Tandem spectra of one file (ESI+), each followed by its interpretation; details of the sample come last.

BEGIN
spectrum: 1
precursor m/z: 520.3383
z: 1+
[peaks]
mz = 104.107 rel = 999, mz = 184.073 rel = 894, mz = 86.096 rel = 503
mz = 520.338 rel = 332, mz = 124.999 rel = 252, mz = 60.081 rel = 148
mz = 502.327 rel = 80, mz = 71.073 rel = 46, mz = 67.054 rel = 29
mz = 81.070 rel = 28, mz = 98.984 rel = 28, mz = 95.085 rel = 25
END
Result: C26H51NO7P+; most likely C26H51NO7P as [M]+. No structure assigned. Class: Glycerophospholipids. This scan alone may not settle the call. Elutes at 447 s.
Assigned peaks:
60.081: C3H10N+
86.096: C5H12N+
104.107: C5H14NO+
124.999: C2H6O4P+
184.073: C5H15NO4P+
502.327: C26H49NO6P+ (loss of H2O)
520.338: C26H51NO7P+ precursor

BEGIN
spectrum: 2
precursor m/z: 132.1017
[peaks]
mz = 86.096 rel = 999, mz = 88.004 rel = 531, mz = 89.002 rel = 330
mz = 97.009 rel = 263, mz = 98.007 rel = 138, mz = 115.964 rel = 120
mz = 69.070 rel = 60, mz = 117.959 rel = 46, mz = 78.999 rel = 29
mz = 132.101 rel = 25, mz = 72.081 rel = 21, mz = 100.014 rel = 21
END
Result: Composition C6H14NO2+; not identified further. May be an in-source fragment. Much of the strong signal is not assigned to this ion. Elutes at 449 s.

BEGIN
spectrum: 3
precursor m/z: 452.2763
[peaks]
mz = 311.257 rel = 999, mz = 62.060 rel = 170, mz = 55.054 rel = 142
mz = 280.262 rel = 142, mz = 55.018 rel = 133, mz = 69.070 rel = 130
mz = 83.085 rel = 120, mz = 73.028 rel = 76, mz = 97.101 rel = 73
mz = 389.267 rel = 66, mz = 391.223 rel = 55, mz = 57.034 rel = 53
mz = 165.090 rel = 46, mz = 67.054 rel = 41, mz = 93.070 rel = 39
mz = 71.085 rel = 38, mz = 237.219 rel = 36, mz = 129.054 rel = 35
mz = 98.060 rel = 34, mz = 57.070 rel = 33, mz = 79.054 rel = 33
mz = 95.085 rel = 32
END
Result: C21H43NO7P+; most likely C21H42NO7P as [M+H]+. No structure assigned. This scan alone may not settle the call. Elutes at 451 s.
Assigned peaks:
55.018: C3H3O+
55.054: C4H7+
57.034: C3H5O+
62.060: C2H8NO+
67.054: C5H7+
69.070: C5H9+
73.028: C3H5O2+
83.085: C6H11+
97.101: C7H13+
165.090: C10H13O2+
280.262: C18H34NO+
311.257: C19H35O3+
391.223: C19H36O6P+ (loss of C2H7NO)

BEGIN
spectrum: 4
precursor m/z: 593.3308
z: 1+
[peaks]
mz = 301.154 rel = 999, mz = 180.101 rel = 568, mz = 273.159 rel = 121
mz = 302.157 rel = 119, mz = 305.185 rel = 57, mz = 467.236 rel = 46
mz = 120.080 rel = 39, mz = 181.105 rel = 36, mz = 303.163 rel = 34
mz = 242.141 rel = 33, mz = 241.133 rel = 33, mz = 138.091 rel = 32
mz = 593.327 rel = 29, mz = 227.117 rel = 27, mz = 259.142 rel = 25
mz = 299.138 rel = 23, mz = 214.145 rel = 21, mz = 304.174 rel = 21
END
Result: C33H45N4O6+; most likely C33H44N4O6 as [M+H]+. No structure assigned. This scan alone may not settle the call. Elutes at 452 s.
Assigned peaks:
180.101: C10H14NO2+
467.236: C30H31N2O3+
593.327: C33H45N4O6+ precursor
Chance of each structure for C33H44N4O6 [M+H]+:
Urobilinogen, CCC1=C(C)C(Cc2[nH]c(Cc3[nH]c(CC4NC(=O)C(C)=C4CC)c(C)c3CCC(=O)O)c(CCC(=O)O)c2C)NC1=O (0.26)
something else (0.74)

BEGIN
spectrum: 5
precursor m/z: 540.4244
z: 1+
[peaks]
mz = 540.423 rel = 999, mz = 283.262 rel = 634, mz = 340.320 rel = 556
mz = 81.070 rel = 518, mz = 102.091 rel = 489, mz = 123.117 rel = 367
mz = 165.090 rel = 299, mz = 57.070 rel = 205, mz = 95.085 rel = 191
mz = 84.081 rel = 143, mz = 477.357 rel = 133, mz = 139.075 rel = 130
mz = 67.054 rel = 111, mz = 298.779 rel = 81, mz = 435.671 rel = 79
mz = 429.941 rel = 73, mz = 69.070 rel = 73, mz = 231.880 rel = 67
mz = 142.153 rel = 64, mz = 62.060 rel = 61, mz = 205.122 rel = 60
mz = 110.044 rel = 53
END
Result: C31H58NO6+; most likely C31H57NO6 as [M+H]+. No structure assigned. Elutes at 452 s.
Assigned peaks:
57.070: C4H9+
62.060: C2H8NO+
67.054: C5H7+
69.070: C5H9+
81.070: C6H9+
84.081: C5H10N+
95.085: C7H11+
102.091: C5H12NO+
110.044: C2H8NO4+
123.117: C9H15+
139.075: C8H11O2+
165.090: C10H13O2+
205.122: C13H17O2+
283.262: C18H35O2+
340.320: C21H42NO2+
477.357: C29H49O5+ (loss of C2H9NO)
540.423: C31H58NO6+ precursor
Chance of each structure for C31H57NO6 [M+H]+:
CCCCCCCCCCCCCCCC(=O)OCCN1C(C)(C)CC(OC(=O)CCC(=O)O)CC1(C)C (in silico) (0.18)
something else (0.82)

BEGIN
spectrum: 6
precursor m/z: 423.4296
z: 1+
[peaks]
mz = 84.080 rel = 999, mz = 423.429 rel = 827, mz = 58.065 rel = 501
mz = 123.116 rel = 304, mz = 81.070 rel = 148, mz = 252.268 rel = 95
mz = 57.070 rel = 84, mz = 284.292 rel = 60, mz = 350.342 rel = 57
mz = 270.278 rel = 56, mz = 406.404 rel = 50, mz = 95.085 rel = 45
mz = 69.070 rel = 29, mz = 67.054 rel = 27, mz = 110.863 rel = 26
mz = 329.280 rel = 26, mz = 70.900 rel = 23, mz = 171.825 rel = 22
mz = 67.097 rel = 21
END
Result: [M+H]+ of C27H54N2O; probably N-(2,2,6,6-tetramethylpiperidin-4-yl)octadecanamide, CCCCCCCCCCCCCCCCCC(=O)NC1CC(C)(C)NC(C)(C)C1 or a near isomer. Class: Fatty Acyls. Elutes at 453 s.
Assigned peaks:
57.070: C4H9+
58.065: C3H8N+
81.070: C6H9+
84.080: C5H10N+
95.085: C7H11+
123.116: C9H15+
252.268: C17H34N+
270.278: C17H36NO+
284.292: C18H38NO+
350.342: C23H44NO+ (loss of C4H11N)
406.404: C27H52NO+ (loss of NH3)
423.429: C27H55N2O+ precursor
Chance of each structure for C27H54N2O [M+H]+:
N-(2,2,6,6-tetramethylpiperidin-4-yl)octadecanamide, CCCCCCCCCCCCCCCCCC(=O)NC1CC(C)(C)NC(C)(C)C1 (0.77)
something else (0.23)

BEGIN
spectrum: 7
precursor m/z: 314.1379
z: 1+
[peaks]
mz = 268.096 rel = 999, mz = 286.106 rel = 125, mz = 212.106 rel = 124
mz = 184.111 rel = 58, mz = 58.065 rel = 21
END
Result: Tentatively Coumarin 314, CCOC(=O)c1cc2cc3c4c(c2oc1=O)CCCN4CCC3 (C18H19NO4, [M+H]+). Class: Coumarins and derivatives. Elutes at 453 s.
Assigned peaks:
184.111: C13H14N+
212.106: C14H14NO+
268.096: C16H14NO3+ (loss of C2H6O)
286.106: C16H16NO4+ (loss of C2H4)
Chance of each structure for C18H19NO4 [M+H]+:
Coumarin 314, CCOC(=O)c1cc2cc3c4c(c2oc1=O)CCCN4CCC3 (0.52)
something else (0.48)

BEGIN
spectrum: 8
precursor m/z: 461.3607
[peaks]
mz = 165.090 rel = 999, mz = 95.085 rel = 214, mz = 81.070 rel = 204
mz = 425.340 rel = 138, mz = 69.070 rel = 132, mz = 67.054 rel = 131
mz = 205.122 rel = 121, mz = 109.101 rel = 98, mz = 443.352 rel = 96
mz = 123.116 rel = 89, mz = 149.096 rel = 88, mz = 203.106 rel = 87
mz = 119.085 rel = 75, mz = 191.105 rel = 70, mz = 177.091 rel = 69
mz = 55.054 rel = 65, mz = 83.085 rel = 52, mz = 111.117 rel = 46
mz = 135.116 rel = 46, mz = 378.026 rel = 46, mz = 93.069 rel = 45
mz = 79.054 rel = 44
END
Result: [M+H]+ of C29H48O4; a weak lead is 13'-carboxy-alpha-tocopherol, Cc1c(C)c2c(c(C)c1O)CCC(C)(CCCC(C)CCCC(C)CCCC(C)C(=O)O)O2 or something close to it. Class: Prenol lipids. Elutes at 454 s.
Assigned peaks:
55.054: C4H7+
67.054: C5H7+
69.070: C5H9+
79.054: C6H7+
81.070: C6H9+
83.085: C6H11+
93.069: C7H9+
95.085: C7H11+
109.101: C8H13+
111.117: C8H15+
119.085: C9H11+
123.116: C9H15+
135.116: C10H15+
149.096: C10H13O+
165.090: C10H13O2+
177.091: C11H13O2+
191.105: C12H15O2+
203.106: C13H15O2+
205.122: C13H17O2+
425.340: C29H45O2+ (loss of 2 H2O)
443.352: C29H47O3+ (loss of H2O)
Chance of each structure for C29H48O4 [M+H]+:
13'-carboxy-alpha-tocopherol, Cc1c(C)c2c(c(C)c1O)CCC(C)(CCCC(C)CCCC(C)CCCC(C)C(=O)O)O2 (0.33)
something else (0.67)

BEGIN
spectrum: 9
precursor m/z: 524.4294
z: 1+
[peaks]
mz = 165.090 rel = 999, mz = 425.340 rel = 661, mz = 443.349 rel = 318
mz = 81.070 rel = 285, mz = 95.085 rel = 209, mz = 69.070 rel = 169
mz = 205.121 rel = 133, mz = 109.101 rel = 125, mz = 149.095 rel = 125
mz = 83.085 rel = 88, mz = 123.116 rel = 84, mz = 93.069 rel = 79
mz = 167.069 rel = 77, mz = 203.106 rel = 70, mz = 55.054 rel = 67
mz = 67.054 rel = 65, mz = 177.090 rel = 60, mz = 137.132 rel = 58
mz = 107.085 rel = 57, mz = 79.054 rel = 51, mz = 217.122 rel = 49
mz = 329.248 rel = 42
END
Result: C31H58NO5+; most likely C31H54O5 as [M+NH4]+. No structure assigned. Elutes at 455 s.
Assigned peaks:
55.054: C4H7+
67.054: C5H7+
69.070: C5H9+
79.054: C6H7+
81.070: C6H9+
83.085: C6H11+
93.069: C7H9+
95.085: C7H11+
107.085: C8H11+
109.101: C8H13+
123.116: C9H15+
137.132: C10H17+
149.095: C10H13O+
165.090: C10H13O2+
167.069: C9H11O3+
177.090: C11H13O2+
203.106: C13H15O2+
205.121: C13H17O2+
217.122: C14H17O2+
425.340: C29H45O2+ (loss of C2H13NO3)
443.349: C29H47O3+ (loss of C2H11NO2)

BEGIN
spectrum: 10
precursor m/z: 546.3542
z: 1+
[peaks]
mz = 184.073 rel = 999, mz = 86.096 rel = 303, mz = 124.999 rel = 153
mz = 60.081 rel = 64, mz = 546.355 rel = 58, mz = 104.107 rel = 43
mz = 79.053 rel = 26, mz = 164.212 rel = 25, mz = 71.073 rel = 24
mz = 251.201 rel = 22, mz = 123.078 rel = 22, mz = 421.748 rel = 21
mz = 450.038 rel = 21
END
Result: C28H53NO7P+; most likely C28H52NO7P as [M+H]+. No structure assigned. Class: Glycerophospholipids. Elutes at 455 s.
Assigned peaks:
60.081: C3H10N+
86.096: C5H12N+
104.107: C5H14NO+
124.999: C2H6O4P+
184.073: C5H15NO4P+
546.355: C28H53NO7P+ precursor

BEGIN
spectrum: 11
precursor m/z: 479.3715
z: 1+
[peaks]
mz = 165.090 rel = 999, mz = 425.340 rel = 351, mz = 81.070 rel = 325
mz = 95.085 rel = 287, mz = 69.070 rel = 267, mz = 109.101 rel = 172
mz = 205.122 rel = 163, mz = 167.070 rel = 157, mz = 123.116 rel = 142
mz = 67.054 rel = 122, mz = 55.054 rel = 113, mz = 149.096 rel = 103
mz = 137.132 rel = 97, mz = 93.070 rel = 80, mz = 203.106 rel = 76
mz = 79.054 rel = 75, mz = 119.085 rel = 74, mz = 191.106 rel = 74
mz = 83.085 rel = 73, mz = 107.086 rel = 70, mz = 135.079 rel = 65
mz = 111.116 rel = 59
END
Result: [M+H]+ of C29H50O5; a weak lead is Cc1c(C)c2c(c(C)c1O)CCC(C)(CCCC(C)CCCC(C)(O)CCC(O)C(C)(C)O)O2 or something close to it. Class: Prenol lipids. Elutes at 456 s.
Assigned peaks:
55.054: C4H7+
67.054: C5H7+
69.070: C5H9+
79.054: C6H7+
81.070: C6H9+
83.085: C6H11+
93.070: C7H9+
95.085: C7H11+
107.086: C8H11+
109.101: C8H13+
111.116: C8H15+
119.085: C9H11+
123.116: C9H15+
135.079: C9H11O+
137.132: C10H17+
149.096: C10H13O+
165.090: C10H13O2+
167.070: C9H11O3+
191.106: C12H15O2+
203.106: C13H15O2+
205.122: C13H17O2+
425.340: C29H45O2+ (loss of 3 H2O)
Chance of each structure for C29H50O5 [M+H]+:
Cc1c(C)c2c(c(C)c1O)CCC(C)(CCCC(C)CCCC(C)(O)CCC(O)C(C)(C)O)O2 (0.12)
CCC(O)C(O)CCC(C)(O)CCCC(C)CCCC1(C)CCc2c(C)c(O)c(C)c(C)c2O1 (0.06)
Cc1c(C)c2c(c(C)c1O)CCC(C)(CCCC(CO)CCCC(CO)CCCC(C)CO)O2 (0.04)
something else (0.78)

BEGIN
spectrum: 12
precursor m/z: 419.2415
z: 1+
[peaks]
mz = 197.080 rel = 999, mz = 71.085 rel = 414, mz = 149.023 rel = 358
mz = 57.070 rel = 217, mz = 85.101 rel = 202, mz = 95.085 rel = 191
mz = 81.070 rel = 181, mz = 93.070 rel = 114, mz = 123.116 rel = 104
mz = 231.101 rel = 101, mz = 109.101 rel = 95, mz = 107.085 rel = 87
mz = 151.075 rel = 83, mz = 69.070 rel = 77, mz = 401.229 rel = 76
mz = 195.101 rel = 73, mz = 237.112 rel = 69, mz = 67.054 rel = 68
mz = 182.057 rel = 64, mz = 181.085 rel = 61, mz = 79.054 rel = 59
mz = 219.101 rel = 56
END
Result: C24H35O6+; most likely C24H34O6 as [M+H]+. No structure assigned. This scan alone may not settle the call. Elutes at 458 s.
Assigned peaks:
57.070: C4H9+
67.054: C5H7+
69.070: C5H9+
71.085: C5H11+
79.054: C6H7+
81.070: C6H9+
85.101: C6H13+
93.070: C7H9+
95.085: C7H11+
107.085: C8H11+
109.101: C8H13+
123.116: C9H15+
149.023: C8H5O3+
151.075: C9H11O2+
181.085: C10H13O3+
195.101: C11H15O3+
197.080: C10H13O4+
219.101: C13H15O3+
231.101: C14H15O3+
237.112: C13H17O4+
401.229: C24H33O5+ (loss of H2O)

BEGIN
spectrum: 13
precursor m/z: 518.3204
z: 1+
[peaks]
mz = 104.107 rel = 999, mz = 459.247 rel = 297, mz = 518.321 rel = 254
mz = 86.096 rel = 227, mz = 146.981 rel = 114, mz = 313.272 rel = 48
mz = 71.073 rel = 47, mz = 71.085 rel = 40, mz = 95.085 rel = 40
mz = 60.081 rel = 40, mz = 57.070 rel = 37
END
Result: Probably LPC 16:0, C24H50NO7P, as [M+Na]+. Elutes at 460 s.
Assigned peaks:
71.085: C5H11+
86.096: C5H12N+
95.085: C7H11+
104.107: C5H14NO+
146.981: C2H5NaO4P+
313.272: C19H37O3+
459.247: C21H41NaO7P+ (loss of C3H9N)
518.321: C24H50NNaO7P+ precursor

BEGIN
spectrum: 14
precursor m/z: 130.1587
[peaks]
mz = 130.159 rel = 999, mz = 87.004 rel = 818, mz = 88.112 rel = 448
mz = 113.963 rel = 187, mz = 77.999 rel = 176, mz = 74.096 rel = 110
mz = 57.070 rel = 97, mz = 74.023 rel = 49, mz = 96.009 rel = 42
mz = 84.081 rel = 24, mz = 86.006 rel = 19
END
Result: Composition C8H20N+; not identified further. May be an in-source fragment. Elutes at 461 s.

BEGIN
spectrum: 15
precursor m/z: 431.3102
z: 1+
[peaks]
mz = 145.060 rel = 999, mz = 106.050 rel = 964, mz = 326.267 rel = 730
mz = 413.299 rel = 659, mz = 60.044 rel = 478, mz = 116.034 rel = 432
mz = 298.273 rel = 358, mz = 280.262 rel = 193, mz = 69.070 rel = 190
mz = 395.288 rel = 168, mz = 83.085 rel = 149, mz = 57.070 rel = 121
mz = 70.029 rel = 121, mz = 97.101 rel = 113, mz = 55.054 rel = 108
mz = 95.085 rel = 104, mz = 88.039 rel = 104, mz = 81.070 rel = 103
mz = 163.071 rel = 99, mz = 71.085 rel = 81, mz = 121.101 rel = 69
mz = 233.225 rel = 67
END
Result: Best ion formula, uncertain: C22H43N2O6+. This scan alone may not settle the call. Elutes at 463 s.
Assigned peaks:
55.054: C4H7+
57.070: C4H9+
60.044: C2H6NO+
69.070: C5H9+
70.029: C3H4NO+
71.085: C5H11+
81.070: C6H9+
83.085: C6H11+
88.039: C3H6NO2+
95.085: C7H11+
97.101: C7H13+
106.050: C3H8NO3+
116.034: C4H6NO3+
121.101: C9H13+
145.060: C5H9N2O3+
163.071: C5H11N2O4+
233.225: C17H29+
280.262: C18H34NO+
298.273: C18H36NO2+
326.267: C19H36NO3+
395.288: C22H39N2O4+ (loss of 2 H2O)
413.299: C22H41N2O5+ (loss of H2O)

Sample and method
Sample origin: Mus musculus
Instrument: Q Exactive
Study: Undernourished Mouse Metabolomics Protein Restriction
